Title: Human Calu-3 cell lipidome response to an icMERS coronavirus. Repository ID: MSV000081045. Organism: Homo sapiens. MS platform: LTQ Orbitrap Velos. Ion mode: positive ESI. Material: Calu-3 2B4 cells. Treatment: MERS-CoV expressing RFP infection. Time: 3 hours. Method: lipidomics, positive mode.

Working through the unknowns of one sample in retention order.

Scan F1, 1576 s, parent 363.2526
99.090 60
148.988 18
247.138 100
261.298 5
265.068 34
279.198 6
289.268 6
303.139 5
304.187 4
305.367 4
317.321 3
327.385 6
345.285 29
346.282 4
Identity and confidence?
Tentative composition C22H35O4+. Some main peaks are unassigned, so the spectrum may be mixed.

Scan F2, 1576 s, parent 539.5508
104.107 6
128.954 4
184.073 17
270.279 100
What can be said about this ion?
Tentative composition C34H71N2O2+.
Assigned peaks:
- 270.279: C17H36NO+
- 104.107: C5H14NO+

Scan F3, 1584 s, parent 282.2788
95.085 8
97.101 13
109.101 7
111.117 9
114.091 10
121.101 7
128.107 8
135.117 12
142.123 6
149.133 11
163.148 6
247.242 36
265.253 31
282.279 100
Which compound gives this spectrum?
Tentatively the lipid FA 18:1 amide (C18H35NO, [M+H]+).
Assigned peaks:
- 282.279: C18H36NO+ precursor
- 265.253: C18H33O+ loss of NH3
- 247.242: C18H31+ loss of H2O + NH3
- 149.133: C11H17+
- 142.123: C8H16NO+
- 135.117: C10H15+
- 128.107: C7H14NO+
- 121.101: C9H13+
- 114.091: C6H12NO+
- 111.117: C8H15+
- 109.101: C8H13+
- 97.101: C7H13+
- 95.085: C7H11+

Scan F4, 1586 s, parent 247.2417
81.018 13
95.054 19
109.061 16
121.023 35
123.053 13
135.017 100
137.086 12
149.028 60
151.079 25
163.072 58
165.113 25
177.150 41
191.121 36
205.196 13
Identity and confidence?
The ion is C18H31+. This scan alone may not settle the call. Some main peaks are unassigned, so the spectrum may be mixed.

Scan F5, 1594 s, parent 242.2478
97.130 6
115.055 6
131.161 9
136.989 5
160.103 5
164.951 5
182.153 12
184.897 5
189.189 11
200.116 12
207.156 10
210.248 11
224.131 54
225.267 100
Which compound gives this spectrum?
Tentative composition C15H32NO+. This scan alone may not settle the call.

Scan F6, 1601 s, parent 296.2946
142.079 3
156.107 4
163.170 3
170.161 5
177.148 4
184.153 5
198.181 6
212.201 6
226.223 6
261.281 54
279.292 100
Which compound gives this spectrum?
Tentative composition C19H38NO+.
Assigned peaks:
- 212.201: C13H26NO+ loss of C6H12

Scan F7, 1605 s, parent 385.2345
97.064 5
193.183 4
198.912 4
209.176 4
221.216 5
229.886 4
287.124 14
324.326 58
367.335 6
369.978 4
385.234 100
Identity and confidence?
Tentative composition C22H34NaO4+.

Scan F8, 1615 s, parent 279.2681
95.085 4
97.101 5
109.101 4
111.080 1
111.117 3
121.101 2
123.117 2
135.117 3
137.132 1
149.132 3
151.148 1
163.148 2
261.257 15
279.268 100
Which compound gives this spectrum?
Tentatively the lipid FA 19:1 (C19H36O2, [M+H-H2O]+).
Assigned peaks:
- 279.268: C19H35O+ precursor
- 261.257: C19H33+ loss of H2O
- 163.148: C12H19+
- 151.148: C11H19+
- 149.132: C11H17+
- 137.132: C10H17+
- 135.117: C10H15+
- 123.117: C9H15+
- 121.101: C9H13+
- 111.117: C8H15+
- 111.080: C7H11O+
- 109.101: C8H13+
- 97.101: C7H13+
- 95.085: C7H11+

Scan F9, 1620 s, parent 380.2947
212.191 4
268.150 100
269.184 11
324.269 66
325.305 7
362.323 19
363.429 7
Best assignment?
The ion is C26H38NO+. This scan alone may not settle the call.

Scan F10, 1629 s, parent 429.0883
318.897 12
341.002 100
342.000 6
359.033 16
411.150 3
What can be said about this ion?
Reads as siloxane background ion. This scan alone may not settle the call.

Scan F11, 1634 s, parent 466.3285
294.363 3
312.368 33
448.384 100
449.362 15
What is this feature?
The ion is C23H49NO6P+. This scan alone may not settle the call. Some main peaks are unassigned, so the spectrum may be mixed.

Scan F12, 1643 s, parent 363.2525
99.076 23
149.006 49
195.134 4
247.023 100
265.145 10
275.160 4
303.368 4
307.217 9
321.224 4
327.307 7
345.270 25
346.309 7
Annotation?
The ion is C22H35O4+. This scan alone may not settle the call. Some main peaks are unassigned, so the spectrum may be mixed.

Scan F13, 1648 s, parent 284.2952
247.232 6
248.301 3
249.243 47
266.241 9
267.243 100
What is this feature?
Tentative composition C18H38NO+. This scan alone may not settle the call.

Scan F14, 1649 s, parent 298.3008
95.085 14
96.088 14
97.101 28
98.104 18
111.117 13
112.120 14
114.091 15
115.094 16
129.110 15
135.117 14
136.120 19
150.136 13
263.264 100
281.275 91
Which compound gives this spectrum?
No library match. No formula scored well. Neutral losses: NH3 to 281.275, H2O + NH3 to 263.264. Low-mass fragments fit 97.101 C7H13+, 95.085 C7H11+.

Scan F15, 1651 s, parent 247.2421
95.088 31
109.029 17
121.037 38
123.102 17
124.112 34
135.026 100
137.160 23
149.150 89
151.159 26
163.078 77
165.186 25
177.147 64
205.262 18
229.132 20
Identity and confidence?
The ion is C18H31+. This scan alone may not settle the call. Some main peaks are unassigned, so the spectrum may be mixed.

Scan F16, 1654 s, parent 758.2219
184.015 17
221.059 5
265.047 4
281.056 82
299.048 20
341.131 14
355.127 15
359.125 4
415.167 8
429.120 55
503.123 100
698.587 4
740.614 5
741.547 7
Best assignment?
Reads as siloxane background ion. This scan alone may not settle the call.

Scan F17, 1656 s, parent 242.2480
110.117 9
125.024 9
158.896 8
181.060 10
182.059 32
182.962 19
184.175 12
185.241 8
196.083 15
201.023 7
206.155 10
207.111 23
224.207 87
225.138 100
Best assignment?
Tentative composition C15H32NO+. This scan alone may not settle the call.

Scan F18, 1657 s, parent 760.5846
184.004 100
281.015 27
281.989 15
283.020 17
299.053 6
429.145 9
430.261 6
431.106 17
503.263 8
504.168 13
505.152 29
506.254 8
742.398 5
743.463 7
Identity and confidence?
Tentative composition C42H83NO8P+. This scan alone may not settle the call.

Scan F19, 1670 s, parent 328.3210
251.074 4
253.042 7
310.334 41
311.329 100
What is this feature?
Tentative composition C20H42NO2+. Some main peaks are unassigned, so the spectrum may be mixed.

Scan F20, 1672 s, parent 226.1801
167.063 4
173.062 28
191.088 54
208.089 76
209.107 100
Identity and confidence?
The ion is C13H24NO2+. This scan alone may not settle the call. Some main peaks are unassigned, so the spectrum may be mixed.

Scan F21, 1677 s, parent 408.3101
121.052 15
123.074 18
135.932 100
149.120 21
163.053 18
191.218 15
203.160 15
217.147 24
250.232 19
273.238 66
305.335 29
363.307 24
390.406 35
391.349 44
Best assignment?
Tentative composition C24H42NO4+. This scan alone may not settle the call. Some main peaks are unassigned, so the spectrum may be mixed.

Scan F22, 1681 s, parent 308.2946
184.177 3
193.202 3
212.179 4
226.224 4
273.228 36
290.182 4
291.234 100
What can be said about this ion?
The ion is C20H38NO+. This scan alone may not settle the call. Some main peaks are unassigned, so the spectrum may be mixed.

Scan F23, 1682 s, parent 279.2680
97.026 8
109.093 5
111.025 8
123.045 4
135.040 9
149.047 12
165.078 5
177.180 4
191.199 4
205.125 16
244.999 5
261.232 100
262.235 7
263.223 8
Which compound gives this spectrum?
The ion is C19H35O+. This scan alone may not settle the call. Some main peaks are unassigned, so the spectrum may be mixed.

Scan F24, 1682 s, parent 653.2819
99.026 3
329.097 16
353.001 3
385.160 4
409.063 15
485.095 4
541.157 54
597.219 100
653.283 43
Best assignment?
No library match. Ranked ion formulas (unconfirmed): C36H42N2NaO8+ (95% of fragment height). Neutral losses: C4H8 to 597.219.

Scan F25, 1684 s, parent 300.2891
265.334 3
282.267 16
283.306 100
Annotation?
The ion is C18H38NO2+. Some main peaks are unassigned, so the spectrum may be mixed.

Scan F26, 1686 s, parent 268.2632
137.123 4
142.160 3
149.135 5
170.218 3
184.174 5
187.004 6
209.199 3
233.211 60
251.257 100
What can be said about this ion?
Tentative composition C17H34NO+. This scan alone may not settle the call. Some main peaks are unassigned, so the spectrum may be mixed.

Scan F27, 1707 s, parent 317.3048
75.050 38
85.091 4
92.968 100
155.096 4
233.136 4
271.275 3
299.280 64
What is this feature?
Tentative composition C19H41O3+. This scan alone may not settle the call. Some main peaks are unassigned, so the spectrum may be mixed.

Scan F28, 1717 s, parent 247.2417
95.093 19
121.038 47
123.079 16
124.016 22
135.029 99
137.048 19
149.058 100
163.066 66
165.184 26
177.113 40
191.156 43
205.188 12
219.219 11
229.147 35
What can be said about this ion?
The ion is C18H31+. This scan alone may not settle the call. Some main peaks are unassigned, so the spectrum may be mixed.

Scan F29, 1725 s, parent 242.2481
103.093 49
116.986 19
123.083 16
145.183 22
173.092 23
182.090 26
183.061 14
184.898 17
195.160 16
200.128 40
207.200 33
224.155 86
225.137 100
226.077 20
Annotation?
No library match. No formula scored well.
